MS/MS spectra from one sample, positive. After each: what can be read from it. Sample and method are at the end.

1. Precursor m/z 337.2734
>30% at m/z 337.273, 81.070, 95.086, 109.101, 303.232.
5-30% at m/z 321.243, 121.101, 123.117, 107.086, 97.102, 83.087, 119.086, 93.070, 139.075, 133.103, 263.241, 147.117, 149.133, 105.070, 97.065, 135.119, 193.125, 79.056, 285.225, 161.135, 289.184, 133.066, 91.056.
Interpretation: A weak lead: MG 18:2, C21H38O4, [M+H-H2O]+. (p = 0.56). It comes off at 5.3 min.
Fragment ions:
- m/z 337.273 C21H37O3+ (precursor)
- m/z 321.243 C20H33O3+ loss of CH4
- m/z 303.232 C20H31O2+ loss of CH6O
- m/z 149.133 C11H17+
- m/z 147.117 C11H15+
- m/z 139.075 C8H11O2+
- m/z 123.117 C9H15+
- m/z 121.101 C9H13+
- m/z 119.086 C9H11+
- m/z 109.101 C8H13+
- m/z 107.086 C8H11+
- m/z 105.070 C8H9+
- m/z 97.102 C7H13+
- m/z 97.065 C6H9O+
- m/z 95.086 C7H11+
- m/z 93.070 C7H9+
- m/z 81.070 C6H9+

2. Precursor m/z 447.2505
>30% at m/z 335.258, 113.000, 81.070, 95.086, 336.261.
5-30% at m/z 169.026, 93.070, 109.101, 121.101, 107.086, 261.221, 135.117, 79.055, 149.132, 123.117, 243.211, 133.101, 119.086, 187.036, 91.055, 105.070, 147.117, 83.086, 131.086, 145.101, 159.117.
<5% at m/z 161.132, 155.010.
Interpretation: Ion C22H40O7P+, likely [M+H]+ of C22H39O7P; structure open. Class: Glycerophospholipids. (p = 0.98). It comes off at 5.2 min.
Possible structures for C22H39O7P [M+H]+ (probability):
- CCC=CCC=CCC=CCCCCCCCC(=O)OCC(O)COP(=O)(O)OC (in silico): 11%
- CCC=CCC=CCC=CCCCCCCCC(=O)OC(CO)COP(=O)(O)OC (in silico): 4%
- none of these: 85%
Fragment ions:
- m/z 261.221 C18H29O+
- m/z 243.211 C18H27+
- m/z 187.036 C4H12O6P+
- m/z 169.026 C4H10O5P+
- m/z 161.132 C12H17+
- m/z 159.117 C12H15+
- m/z 155.010 C3H8O5P+
- m/z 149.132 C11H17+
- m/z 147.117 C11H15+
- m/z 145.101 C11H13+
- m/z 135.117 C10H15+
- m/z 133.101 C10H13+
- m/z 131.086 C10H11+
- m/z 123.117 C9H15+
- m/z 121.101 C9H13+
- m/z 119.086 C9H11+
- m/z 113.000 CH6O4P+
- m/z 109.101 C8H13+
- m/z 107.086 C8H11+
- m/z 105.070 C8H9+
- m/z 95.086 C7H11+
- m/z 93.070 C7H9+
- m/z 91.055 C7H7+
- m/z 83.086 C6H11+
- m/z 81.070 C6H9+
- m/z 79.055 C6H7+

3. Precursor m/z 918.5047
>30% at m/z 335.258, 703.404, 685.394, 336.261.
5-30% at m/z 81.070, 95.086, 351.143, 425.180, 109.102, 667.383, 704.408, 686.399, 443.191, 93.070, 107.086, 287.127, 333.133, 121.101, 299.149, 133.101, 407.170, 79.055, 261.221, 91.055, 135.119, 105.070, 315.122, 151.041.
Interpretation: Ion C45H76NO18+, likely [M+NH4]+ of C45H72O18; structure open. (p = 0.76). It comes off at 5.2 min.
Fragment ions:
- m/z 443.191 C21H31O10+
- m/z 425.180 C21H29O9+
- m/z 407.170 C21H27O8+
- m/z 335.258 C21H35O3+
- m/z 333.133 C18H21O6+
- m/z 299.149 C15H23O6+
- m/z 261.221 C18H29O+
- m/z 133.101 C10H13+
- m/z 121.101 C9H13+
- m/z 109.102 C8H13+
- m/z 107.086 C8H11+
- m/z 105.070 C8H9+
- m/z 95.086 C7H11+
- m/z 93.070 C7H9+
- m/z 91.055 C7H7+
- m/z 81.070 C6H9+
- m/z 79.055 C6H7+

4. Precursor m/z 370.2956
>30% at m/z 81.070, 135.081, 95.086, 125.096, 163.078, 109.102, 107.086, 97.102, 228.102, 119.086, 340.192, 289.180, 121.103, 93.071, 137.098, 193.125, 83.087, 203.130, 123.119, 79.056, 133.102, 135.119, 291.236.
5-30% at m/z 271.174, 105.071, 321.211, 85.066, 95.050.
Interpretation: Tentative composition C21H40NO4+. It comes off at 5.3 min.

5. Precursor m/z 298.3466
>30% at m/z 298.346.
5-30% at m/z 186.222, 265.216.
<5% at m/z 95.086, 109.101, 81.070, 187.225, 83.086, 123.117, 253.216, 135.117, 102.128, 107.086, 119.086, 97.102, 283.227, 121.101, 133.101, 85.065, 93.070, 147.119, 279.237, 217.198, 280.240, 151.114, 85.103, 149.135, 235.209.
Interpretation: Tentative composition C20H44N+. It comes off at 5.3 min.

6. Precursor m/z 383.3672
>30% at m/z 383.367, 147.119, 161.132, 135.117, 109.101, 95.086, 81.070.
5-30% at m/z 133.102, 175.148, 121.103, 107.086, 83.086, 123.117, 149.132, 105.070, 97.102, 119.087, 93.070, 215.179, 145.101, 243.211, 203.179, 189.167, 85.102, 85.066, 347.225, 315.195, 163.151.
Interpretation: Ion formula C28H47+; adduct and structure open. Class: Steroids and steroid derivatives. (p = 1.00). It comes off at 5.3 min.
Possible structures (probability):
- Campesterol, CC(C)C(C)CCC(C)C1CCC2C3CC=C4CC(O)CCC4(C)C3CCC12C as [M+H-H2O]+: 26%
- 6alpha-hydroxycampestanol, CC(C)C(C)CCC(C)C1CCC2C3CC(O)C4CC(O)CCC4(C)C3CCC12C as [M+H-2H2O]+: 4%
- none of these: 70%
Fragment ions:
- m/z 383.367 C28H47+ (precursor)
- m/z 243.211 C18H27+
- m/z 215.179 C16H23+
- m/z 203.179 C15H23+
- m/z 175.148 C13H19+
- m/z 161.132 C12H17+
- m/z 149.132 C11H17+
- m/z 145.101 C11H13+
- m/z 135.117 C10H15+
- m/z 133.102 C10H13+
- m/z 123.117 C9H15+
- m/z 109.101 C8H13+
- m/z 107.086 C8H11+
- m/z 105.070 C8H9+
- m/z 97.102 C7H13+
- m/z 95.086 C7H11+
- m/z 93.070 C7H9+
- m/z 83.086 C6H11+
- m/z 81.070 C6H9+

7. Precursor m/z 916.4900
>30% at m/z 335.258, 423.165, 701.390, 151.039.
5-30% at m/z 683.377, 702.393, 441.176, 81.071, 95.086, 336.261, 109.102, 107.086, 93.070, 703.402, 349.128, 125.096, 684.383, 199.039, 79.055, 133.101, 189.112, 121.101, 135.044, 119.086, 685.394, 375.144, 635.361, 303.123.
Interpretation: Tentative composition C45H74NO18+. (p = 0.56). It comes off at 5.2 min.
Fragment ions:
- m/z 702.393 C31H60NO16+
- m/z 441.176 C21H29O10+
- m/z 423.165 C21H27O9+
- m/z 375.144 C20H23O7+
- m/z 349.128 C18H21O7+
- m/z 335.258 C21H35O3+
- m/z 303.123 C17H19O5+
- m/z 199.039 C12H7O3+
- m/z 189.112 C9H17O4+
- m/z 151.039 C8H7O3+
- m/z 135.044 C8H7O2+
- m/z 133.101 C10H13+
- m/z 125.096 C8H13O+
- m/z 121.101 C9H13+
- m/z 119.086 C9H11+
- m/z 109.102 C8H13+
- m/z 107.086 C8H11+
- m/z 95.086 C7H11+
- m/z 93.070 C7H9+
- m/z 81.071 C6H9+
- m/z 79.055 C6H7+

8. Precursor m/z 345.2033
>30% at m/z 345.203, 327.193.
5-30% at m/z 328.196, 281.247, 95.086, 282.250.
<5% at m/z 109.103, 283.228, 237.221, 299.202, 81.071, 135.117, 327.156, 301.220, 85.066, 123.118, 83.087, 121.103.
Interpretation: Ion C19H30NaO4+, likely [M+Na]+ of C19H30O4; structure open. It comes off at 5.5 min.

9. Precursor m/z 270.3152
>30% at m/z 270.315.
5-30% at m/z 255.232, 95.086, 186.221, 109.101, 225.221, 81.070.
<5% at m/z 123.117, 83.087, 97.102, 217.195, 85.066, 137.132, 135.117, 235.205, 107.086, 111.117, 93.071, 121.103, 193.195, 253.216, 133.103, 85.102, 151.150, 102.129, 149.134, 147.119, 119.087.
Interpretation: Ion formula C18H40N+; adduct and structure open. A better scan would help confirm this. It comes off at 5.4 min.

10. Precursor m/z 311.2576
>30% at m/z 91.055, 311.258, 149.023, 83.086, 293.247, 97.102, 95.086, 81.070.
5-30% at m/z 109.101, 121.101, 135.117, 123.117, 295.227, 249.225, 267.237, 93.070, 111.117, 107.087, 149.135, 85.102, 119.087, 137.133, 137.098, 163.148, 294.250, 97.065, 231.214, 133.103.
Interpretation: Ion formula C19H35O3+; adduct and structure open. A better scan would help confirm this. (p = 0.96). It comes off at 5.4 min.
Fragment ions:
- m/z 311.258 C19H35O3+ (precursor)
- m/z 295.227 C18H31O3+ loss of CH4
- m/z 293.247 C19H33O2+ loss of H2O
- m/z 163.148 C12H19+
- m/z 137.133 C10H17+
- m/z 135.117 C10H15+
- m/z 123.117 C9H15+
- m/z 121.101 C9H13+
- m/z 111.117 C8H15+
- m/z 109.101 C8H13+
- m/z 97.102 C7H13+
- m/z 97.065 C6H9O+
- m/z 95.086 C7H11+
- m/z 93.070 C7H9+
- m/z 91.055 C7H7+
- m/z 85.102 C6H13+
- m/z 83.086 C6H11+
- m/z 81.070 C6H9+

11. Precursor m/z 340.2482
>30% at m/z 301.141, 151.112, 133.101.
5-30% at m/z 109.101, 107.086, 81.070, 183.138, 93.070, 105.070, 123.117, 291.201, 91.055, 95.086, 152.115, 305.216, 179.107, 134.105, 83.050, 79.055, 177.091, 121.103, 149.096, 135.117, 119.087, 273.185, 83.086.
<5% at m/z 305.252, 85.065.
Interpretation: Ion C19H34NO4+, likely [M+NH4]+ of C19H30O4; structure open. (p = 0.96). It comes off at 5.4 min.
Fragment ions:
- m/z 273.185 C18H25O2+ loss of CH9NO2
- m/z 183.138 C11H19O2+
- m/z 179.107 C11H15O2+
- m/z 177.091 C11H13O2+
- m/z 151.112 C10H15O+
- m/z 149.096 C10H13O+
- m/z 135.117 C10H15+
- m/z 133.101 C10H13+
- m/z 123.117 C9H15+
- m/z 109.101 C8H13+
- m/z 107.086 C8H11+
- m/z 105.070 C8H9+
- m/z 95.086 C7H11+
- m/z 93.070 C7H9+
- m/z 91.055 C7H7+
- m/z 85.065 C5H9O+
- m/z 83.086 C6H11+
- m/z 83.050 C5H7O+
- m/z 81.070 C6H9+
- m/z 79.055 C6H7+

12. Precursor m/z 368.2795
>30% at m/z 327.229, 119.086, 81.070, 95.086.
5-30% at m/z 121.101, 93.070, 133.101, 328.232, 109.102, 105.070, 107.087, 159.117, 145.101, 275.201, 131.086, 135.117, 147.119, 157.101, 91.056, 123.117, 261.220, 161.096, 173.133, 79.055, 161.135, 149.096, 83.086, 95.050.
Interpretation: Ion C21H38NO4+, likely [M+NH4]+ of C21H34O4; structure open. (p = 0.98). It comes off at 5.5 min.
Fragment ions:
- m/z 275.201 C18H27O2+ loss of C3H11NO2
- m/z 173.133 C13H17+
- m/z 161.096 C11H13O+
- m/z 159.117 C12H15+
- m/z 157.101 C12H13+
- m/z 149.096 C10H13O+
- m/z 145.101 C11H13+
- m/z 135.117 C10H15+
- m/z 133.101 C10H13+
- m/z 131.086 C10H11+
- m/z 123.117 C9H15+
- m/z 121.101 C9H13+
- m/z 119.086 C9H11+
- m/z 109.102 C8H13+
- m/z 105.070 C8H9+
- m/z 95.086 C7H11+
- m/z 95.050 C6H7O+
- m/z 93.070 C7H9+
- m/z 83.086 C6H11+
- m/z 81.070 C6H9+
- m/z 79.055 C6H7+

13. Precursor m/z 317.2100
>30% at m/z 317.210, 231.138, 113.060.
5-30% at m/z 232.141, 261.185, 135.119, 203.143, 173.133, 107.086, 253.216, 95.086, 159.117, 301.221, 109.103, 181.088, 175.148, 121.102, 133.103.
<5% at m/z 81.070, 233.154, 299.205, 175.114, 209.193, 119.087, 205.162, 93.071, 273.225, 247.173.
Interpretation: Small ions: 173.133 C13H17+, 159.117 C12H15+, 121.102 C9H13+, 113.060 C6H9O2+, 107.086 C8H11+, 95.086 C7H11+, 81.070 C6H9+. Candidate ion formulas, none certain: C20H29O3+, score 0.20. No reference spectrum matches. It comes off at 5.3 min.

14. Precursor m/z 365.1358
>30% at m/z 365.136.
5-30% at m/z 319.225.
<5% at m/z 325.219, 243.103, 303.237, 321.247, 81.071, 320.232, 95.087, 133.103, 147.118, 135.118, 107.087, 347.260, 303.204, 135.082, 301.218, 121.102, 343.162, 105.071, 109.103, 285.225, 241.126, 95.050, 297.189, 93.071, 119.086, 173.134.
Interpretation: Tentative composition C20H22NaO5+. A better scan would help confirm this. It comes off at 5.3 min.

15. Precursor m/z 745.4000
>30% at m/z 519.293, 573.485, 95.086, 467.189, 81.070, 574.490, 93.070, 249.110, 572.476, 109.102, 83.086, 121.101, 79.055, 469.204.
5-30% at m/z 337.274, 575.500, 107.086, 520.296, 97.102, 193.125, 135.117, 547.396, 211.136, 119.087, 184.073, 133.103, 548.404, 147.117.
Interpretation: Small ions: 147.117 C11H15+, 135.117 C10H15+, 121.101 C9H13+, 109.102 C8H13+, 107.086 C8H11+, 97.102 C7H13+, 95.086 C7H11+, 93.070 C7H9+, 83.086 C6H11+, 81.070 C6H9+, 79.055 C6H7+. No confident formula. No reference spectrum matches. It comes off at 5.5 min.

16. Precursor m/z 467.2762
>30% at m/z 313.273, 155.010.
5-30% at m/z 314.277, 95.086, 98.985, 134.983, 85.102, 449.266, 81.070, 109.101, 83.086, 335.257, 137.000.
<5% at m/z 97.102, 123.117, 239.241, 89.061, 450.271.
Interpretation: Tentative composition C22H44O8P+. It comes off at 5.2 min.

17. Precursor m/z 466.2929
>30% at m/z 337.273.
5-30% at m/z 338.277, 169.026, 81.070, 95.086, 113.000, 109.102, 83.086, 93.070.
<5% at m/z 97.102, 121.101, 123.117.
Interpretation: [M+NH4]+ of C22H41O7P; a weak lead is CCCCCC=CCC=CCCCCCCCC(=O)OCC(O)COP(=O)(O)OC or something close to it. Class: Glycerophospholipids. (p = 0.51). It comes off at 5.4 min.
Possible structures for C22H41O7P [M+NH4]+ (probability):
- CCCCCC=CCC=CCCCCCCCC(=O)OCC(O)COP(=O)(O)OC: 51%
- CCCCCC=CCC=CCCCCCCCC(=O)OC(CO)COP(=O)(O)OC (in silico): 4%
- none of these: 45%
Fragment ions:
- m/z 337.273 C21H37O3+
- m/z 169.026 C4H10O5P+
- m/z 123.117 C9H15+
- m/z 121.101 C9H13+
- m/z 113.000 CH6O4P+
- m/z 109.102 C8H13+
- m/z 97.102 C7H13+
- m/z 95.086 C7H11+
- m/z 93.070 C7H9+
- m/z 83.086 C6H11+
- m/z 81.070 C6H9+

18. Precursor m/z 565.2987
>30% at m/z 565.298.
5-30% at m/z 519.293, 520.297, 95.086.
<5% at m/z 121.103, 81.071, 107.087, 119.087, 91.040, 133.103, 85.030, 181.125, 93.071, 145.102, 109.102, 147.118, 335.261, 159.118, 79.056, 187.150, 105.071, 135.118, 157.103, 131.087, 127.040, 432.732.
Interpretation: Small ions: 145.102 C11H13+, 95.086 C7H11+. No confident formula. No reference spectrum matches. It comes off at 5.3 min.

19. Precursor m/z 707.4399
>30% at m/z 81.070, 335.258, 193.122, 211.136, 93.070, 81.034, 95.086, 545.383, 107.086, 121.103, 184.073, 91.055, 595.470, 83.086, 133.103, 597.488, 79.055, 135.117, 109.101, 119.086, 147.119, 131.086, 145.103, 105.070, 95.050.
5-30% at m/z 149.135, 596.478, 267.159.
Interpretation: Small ions: 135.117 C10H15+, 131.086 C10H11+, 119.086 C9H11+, 109.101 C8H13+, 107.086 C8H11+, 105.070 C8H9+, 95.086 C7H11+, 95.050 C6H7O+, 93.070 C7H9+, 91.055 C7H7+, 83.086 C6H11+, 81.070 C6H9+, 81.034 C5H5O+, 79.055 C6H7+. Commonly read as 91.055 (benzyl or tropylium), though other structures fit. No confident formula. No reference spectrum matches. It comes off at 5.4 min.

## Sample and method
Sample origin: Zea mays
MS platform: Q-Exactive
Study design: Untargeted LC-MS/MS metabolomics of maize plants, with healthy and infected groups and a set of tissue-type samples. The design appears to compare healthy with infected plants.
Sample metadata: health: healthy; method: Q-Exactive LC-MS/MS
Study: 3D-Maize I
